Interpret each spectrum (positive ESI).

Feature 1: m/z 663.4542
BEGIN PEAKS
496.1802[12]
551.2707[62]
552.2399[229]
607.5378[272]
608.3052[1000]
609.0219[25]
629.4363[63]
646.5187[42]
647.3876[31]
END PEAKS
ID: Composition C42H64O4P+; not identified further. This scan alone may not settle the call. Much of the strong signal is not assigned to this ion. RT 21.5 min.

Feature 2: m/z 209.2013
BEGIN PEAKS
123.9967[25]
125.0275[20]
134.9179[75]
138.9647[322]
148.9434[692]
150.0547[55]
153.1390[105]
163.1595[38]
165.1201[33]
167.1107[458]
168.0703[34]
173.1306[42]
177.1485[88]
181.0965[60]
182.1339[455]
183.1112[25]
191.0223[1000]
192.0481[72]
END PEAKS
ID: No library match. No confident formula. Mass differences fit C4H8 to 153.1390. Low-mass fragments fit 153.1390 C9H17N2+. RT 21.6 min.

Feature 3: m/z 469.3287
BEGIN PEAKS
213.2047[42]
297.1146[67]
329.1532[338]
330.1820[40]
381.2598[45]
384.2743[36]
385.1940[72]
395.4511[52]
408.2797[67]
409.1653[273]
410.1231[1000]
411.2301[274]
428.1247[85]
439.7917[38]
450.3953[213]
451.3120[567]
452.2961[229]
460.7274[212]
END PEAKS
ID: Ion formula probably C28H46NaO4+. This ion alone may not settle the call. Much of the strong signal is not assigned to this ion. RT 21.6 min.

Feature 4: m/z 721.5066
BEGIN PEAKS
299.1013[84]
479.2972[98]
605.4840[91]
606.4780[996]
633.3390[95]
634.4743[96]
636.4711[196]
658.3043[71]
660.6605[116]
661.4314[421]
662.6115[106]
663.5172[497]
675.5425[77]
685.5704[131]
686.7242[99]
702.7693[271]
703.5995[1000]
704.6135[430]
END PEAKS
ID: Ion formula probably C38H73O12+. This scan alone may not settle the call. Much of the strong signal is not assigned to this ion. RT 21.7 min.

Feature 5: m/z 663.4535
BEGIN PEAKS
124.9723[13]
140.9672[13]
377.2545[19]
395.2639[33]
439.2028[73] = C26H32O4P+
440.2069[115]
495.2661[393] = C30H40O4P+
496.2696[1000]
551.3290[226] = C34H48O4P+
552.3323[871] = C34H49O4P+•
607.3918[38]
608.3951[318] = C38H57O4P+•
629.5347[33]
647.5475[40]
END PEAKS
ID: Likely Tris(2,4-di-tert-butylphenyl)phosphate, CC(C)(C)c1ccc(OP(=O)(Oc2ccc(C(C)(C)C)cc2C(C)(C)C)Oc2ccc(C(C)(C)C)cc2C(C)(C)C)c(C(C)(C)C)c1 (C42H63O4P, [M+H]+). Class: Organic phosphoric acids and derivatives. (p = 0.81). RT 21.7 min.
Structure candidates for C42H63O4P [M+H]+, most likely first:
- Tris(2,4-di-tert-butylphenyl)phosphate, CC(C)(C)c1ccc(OP(=O)(Oc2ccc(C(C)(C)C)cc2C(C)(C)C)Oc2ccc(C(C)(C)C)cc2C(C)(C)C)c(C(C)(C)C)c1 (0.81)
- other (0.19)

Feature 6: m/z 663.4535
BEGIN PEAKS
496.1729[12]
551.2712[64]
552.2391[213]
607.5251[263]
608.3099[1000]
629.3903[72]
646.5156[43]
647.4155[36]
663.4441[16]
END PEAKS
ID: Composition C42H64O4P+; not identified further. This scan alone may not settle the call. Much of the strong signal is not assigned to this ion. RT 21.7 min.

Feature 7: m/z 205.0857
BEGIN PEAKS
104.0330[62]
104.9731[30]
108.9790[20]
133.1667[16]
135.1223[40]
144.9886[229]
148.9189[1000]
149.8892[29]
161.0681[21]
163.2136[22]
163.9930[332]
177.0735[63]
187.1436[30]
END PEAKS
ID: Ion formula probably C12H13O3+. This scan alone may not settle the call. Much of the strong signal is not assigned to this ion. RT 21.7 min.

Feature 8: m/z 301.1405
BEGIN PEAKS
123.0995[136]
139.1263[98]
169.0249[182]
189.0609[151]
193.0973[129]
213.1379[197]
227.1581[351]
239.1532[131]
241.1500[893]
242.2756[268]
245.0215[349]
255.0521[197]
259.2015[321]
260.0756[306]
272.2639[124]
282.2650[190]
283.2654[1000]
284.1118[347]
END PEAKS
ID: Composition C16H22NaO4+; not identified further. This ion alone may not settle the call. Much of the strong signal is not assigned to this ion. RT 21.7 min.

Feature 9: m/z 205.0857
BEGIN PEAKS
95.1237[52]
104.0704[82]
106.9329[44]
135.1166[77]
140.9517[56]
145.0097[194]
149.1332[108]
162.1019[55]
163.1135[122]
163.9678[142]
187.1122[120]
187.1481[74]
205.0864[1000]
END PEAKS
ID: Ion formula probably C12H13O3+. This scan alone may not settle the call. RT 21.8 min.

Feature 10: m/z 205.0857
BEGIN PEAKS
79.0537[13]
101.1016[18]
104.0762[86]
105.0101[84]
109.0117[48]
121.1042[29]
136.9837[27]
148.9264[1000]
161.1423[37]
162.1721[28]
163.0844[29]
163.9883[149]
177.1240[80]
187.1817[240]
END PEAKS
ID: Ion formula probably C12H13O3+. This scan alone may not settle the call. Much of the strong signal is not assigned to this ion. RT 21.9 min.

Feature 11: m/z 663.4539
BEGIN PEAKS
124.9725[17]
140.9672[22]
377.2543[29]
395.2645[45]
439.2031[69] = C26H32O4P+
440.2070[103]
495.2663[392] = C30H40O4P+
496.2696[1000]
551.3290[209] = C34H48O4P+
552.3322[864] = C34H49O4P+•
607.3919[31]
608.3950[289] = C38H57O4P+•
629.5336[44]
647.5468[48]
END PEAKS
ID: Likely Tris(2,4-di-tert-butylphenyl)phosphate, CC(C)(C)c1ccc(OP(=O)(Oc2ccc(C(C)(C)C)cc2C(C)(C)C)Oc2ccc(C(C)(C)C)cc2C(C)(C)C)c(C(C)(C)C)c1 (C42H63O4P, [M+H]+). Class: Organic phosphoric acids and derivatives. (p = 0.81). RT 22.0 min.
Structure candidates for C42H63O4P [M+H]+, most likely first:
- Tris(2,4-di-tert-butylphenyl)phosphate, CC(C)(C)c1ccc(OP(=O)(Oc2ccc(C(C)(C)C)cc2C(C)(C)C)Oc2ccc(C(C)(C)C)cc2C(C)(C)C)c(C(C)(C)C)c1 (0.81)
- other (0.19)

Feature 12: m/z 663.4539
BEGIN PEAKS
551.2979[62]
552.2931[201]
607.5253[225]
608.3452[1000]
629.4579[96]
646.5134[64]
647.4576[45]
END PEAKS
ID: Composition C42H64O4P+; not identified further. This scan alone may not settle the call. Much of the strong signal is not assigned to this ion. RT 22.0 min.

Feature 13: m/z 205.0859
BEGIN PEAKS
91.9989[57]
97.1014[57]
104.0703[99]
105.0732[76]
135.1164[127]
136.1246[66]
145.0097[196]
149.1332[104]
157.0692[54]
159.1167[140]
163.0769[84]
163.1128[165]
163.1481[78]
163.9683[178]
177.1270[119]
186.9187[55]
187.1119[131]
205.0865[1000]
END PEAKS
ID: Ion formula probably C12H13O3+. This scan alone may not settle the call. RT 22.0 min.

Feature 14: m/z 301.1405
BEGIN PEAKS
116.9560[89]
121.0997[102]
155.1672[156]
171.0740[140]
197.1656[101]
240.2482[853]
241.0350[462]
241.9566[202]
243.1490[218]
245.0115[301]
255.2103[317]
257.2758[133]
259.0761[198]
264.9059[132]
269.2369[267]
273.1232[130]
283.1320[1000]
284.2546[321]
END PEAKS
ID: Ion formula probably C16H22NaO4+. This ion alone may not settle the call. Much of the strong signal is not assigned to this ion. RT 22.0 min.

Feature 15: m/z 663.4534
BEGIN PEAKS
124.9720[19]
140.9675[18]
377.2545[39]
395.2644[57]
439.2033[65] = C26H32O4P+
440.2065[114]
495.2664[393] = C30H40O4P+
496.2696[1000]
551.3291[201] = C34H48O4P+
552.3323[867] = C34H49O4P+•
607.3922[32]
608.3953[279] = C38H57O4P+•
629.5353[49]
647.5468[57]
END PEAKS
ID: Likely Tris(2,4-di-tert-butylphenyl)phosphate, CC(C)(C)c1ccc(OP(=O)(Oc2ccc(C(C)(C)C)cc2C(C)(C)C)Oc2ccc(C(C)(C)C)cc2C(C)(C)C)c(C(C)(C)C)c1 (C42H63O4P, [M+H]+). Class: Organic phosphoric acids and derivatives. (p = 0.81). RT 22.1 min.
Structure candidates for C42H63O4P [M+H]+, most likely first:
- Tris(2,4-di-tert-butylphenyl)phosphate, CC(C)(C)c1ccc(OP(=O)(Oc2ccc(C(C)(C)C)cc2C(C)(C)C)Oc2ccc(C(C)(C)C)cc2C(C)(C)C)c(C(C)(C)C)c1 (0.81)
- other (0.19)

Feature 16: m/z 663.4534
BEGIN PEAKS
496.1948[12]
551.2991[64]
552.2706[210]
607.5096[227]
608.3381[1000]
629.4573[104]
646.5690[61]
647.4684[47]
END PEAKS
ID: Composition C42H64O4P+; not identified further. This scan alone may not settle the call. Much of the strong signal is not assigned to this ion. RT 22.1 min.

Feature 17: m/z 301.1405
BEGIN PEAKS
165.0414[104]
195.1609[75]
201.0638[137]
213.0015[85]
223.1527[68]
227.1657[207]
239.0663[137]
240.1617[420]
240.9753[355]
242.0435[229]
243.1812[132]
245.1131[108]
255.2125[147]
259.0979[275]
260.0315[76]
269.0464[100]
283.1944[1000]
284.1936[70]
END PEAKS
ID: Ion formula probably C16H22NaO4+. This ion alone may not settle the call. Much of the strong signal is not assigned to this ion. RT 22.2 min.

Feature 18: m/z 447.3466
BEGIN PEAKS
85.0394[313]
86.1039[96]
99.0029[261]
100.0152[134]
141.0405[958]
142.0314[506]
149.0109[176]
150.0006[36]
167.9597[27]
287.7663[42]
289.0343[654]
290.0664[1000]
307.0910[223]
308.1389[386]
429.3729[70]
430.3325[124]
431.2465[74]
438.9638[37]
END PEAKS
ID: Ion formula probably C28H47O4+. This scan alone may not settle the call. Much of the strong signal is not assigned to this ion. RT 22.2 min.

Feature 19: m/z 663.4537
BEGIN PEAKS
124.9721[25]
140.9670[27]
156.9614[11]
377.2538[38]
395.2643[62]
439.2028[67] = C26H32O4P+
440.2064[105]
495.2661[386] = C30H40O4P+
496.2694[1000]
551.3291[204] = C34H48O4P+
552.3321[884] = C34H49O4P+•
607.3915[30]
608.3948[297] = C38H57O4P+•
629.5344[52]
647.5472[63]
END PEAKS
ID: Likely Tris(2,4-di-tert-butylphenyl)phosphate, CC(C)(C)c1ccc(OP(=O)(Oc2ccc(C(C)(C)C)cc2C(C)(C)C)Oc2ccc(C(C)(C)C)cc2C(C)(C)C)c(C(C)(C)C)c1 (C42H63O4P, [M+H]+). Class: Organic phosphoric acids and derivatives. (p = 0.81). RT 22.3 min.
Structure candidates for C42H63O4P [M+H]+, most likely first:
- Tris(2,4-di-tert-butylphenyl)phosphate, CC(C)(C)c1ccc(OP(=O)(Oc2ccc(C(C)(C)C)cc2C(C)(C)C)Oc2ccc(C(C)(C)C)cc2C(C)(C)C)c(C(C)(C)C)c1 (0.81)
- other (0.19)

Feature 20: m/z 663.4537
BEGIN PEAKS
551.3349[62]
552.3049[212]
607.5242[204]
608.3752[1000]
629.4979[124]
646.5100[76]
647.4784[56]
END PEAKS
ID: Composition C42H64O4P+; not identified further. This scan alone may not settle the call. Much of the strong signal is not assigned to this ion. RT 22.3 min.

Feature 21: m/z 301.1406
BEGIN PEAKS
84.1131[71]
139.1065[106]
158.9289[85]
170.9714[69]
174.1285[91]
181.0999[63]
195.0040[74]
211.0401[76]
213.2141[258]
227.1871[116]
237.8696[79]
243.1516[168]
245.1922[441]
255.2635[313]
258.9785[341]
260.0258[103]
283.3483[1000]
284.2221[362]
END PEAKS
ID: Ion formula probably C16H22NaO4+. This ion alone may not settle the call. Much of the strong signal is not assigned to this ion. RT 22.3 min.

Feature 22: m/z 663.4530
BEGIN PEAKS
124.9720[21]
140.9671[26]
377.2539[48]
393.2483[11]
395.2643[68]
439.2029[69] = C26H32O4P+
440.2065[107]
495.2663[404] = C30H40O4P+
496.2697[1000]
551.3292[206] = C34H48O4P+
552.3323[881] = C34H49O4P+•
607.3916[31]
608.3951[274] = C38H57O4P+•
629.5352[65]
647.5463[83]
END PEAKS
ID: Likely Tris(2,4-di-tert-butylphenyl)phosphate, CC(C)(C)c1ccc(OP(=O)(Oc2ccc(C(C)(C)C)cc2C(C)(C)C)Oc2ccc(C(C)(C)C)cc2C(C)(C)C)c(C(C)(C)C)c1 (C42H63O4P, [M+H]+). Class: Organic phosphoric acids and derivatives. (p = 0.81). RT 22.4 min.
Structure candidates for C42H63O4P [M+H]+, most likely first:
- Tris(2,4-di-tert-butylphenyl)phosphate, CC(C)(C)c1ccc(OP(=O)(Oc2ccc(C(C)(C)C)cc2C(C)(C)C)Oc2ccc(C(C)(C)C)cc2C(C)(C)C)c(C(C)(C)C)c1 (0.81)
- other (0.19)

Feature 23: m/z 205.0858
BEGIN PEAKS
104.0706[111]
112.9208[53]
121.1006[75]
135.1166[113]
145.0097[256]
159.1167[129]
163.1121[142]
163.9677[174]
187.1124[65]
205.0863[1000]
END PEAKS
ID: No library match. No confident formula. RT 22.5 min.

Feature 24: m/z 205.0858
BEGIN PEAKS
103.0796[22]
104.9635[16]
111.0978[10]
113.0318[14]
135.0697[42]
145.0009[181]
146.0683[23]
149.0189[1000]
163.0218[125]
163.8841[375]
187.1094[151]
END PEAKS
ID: Ion formula probably C12H13O3+. Much of the strong signal is not assigned to this ion. RT 22.5 min.

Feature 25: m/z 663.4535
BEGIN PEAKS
124.9721[34]
140.9671[42]
156.9619[14]
377.2541[50]
393.2502[13]
395.2640[78]
439.2035[64] = C26H32O4P+
440.2063[115]
495.2660[406] = C30H40O4P+
496.2694[1000]
551.3291[215] = C34H48O4P+
552.3322[896] = C34H49O4P+•
607.3912[30]
608.3950[297] = C38H57O4P+•
629.5353[85]
647.5463[99]
END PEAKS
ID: Likely Tris(2,4-di-tert-butylphenyl)phosphate, CC(C)(C)c1ccc(OP(=O)(Oc2ccc(C(C)(C)C)cc2C(C)(C)C)Oc2ccc(C(C)(C)C)cc2C(C)(C)C)c(C(C)(C)C)c1 (C42H63O4P, [M+H]+). Class: Organic phosphoric acids and derivatives. (p = 0.81). RT 22.6 min.
Structure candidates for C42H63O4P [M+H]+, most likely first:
- Tris(2,4-di-tert-butylphenyl)phosphate, CC(C)(C)c1ccc(OP(=O)(Oc2ccc(C(C)(C)C)cc2C(C)(C)C)Oc2ccc(C(C)(C)C)cc2C(C)(C)C)c(C(C)(C)C)c1 (0.81)
- other (0.19)

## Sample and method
MS platform: LTQ Velos ETD
Study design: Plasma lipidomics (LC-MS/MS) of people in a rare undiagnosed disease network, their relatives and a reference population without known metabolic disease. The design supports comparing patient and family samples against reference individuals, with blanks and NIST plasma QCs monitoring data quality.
Method: LC-MS/MS lipidomics positive mode
Run type: blank
Dataset: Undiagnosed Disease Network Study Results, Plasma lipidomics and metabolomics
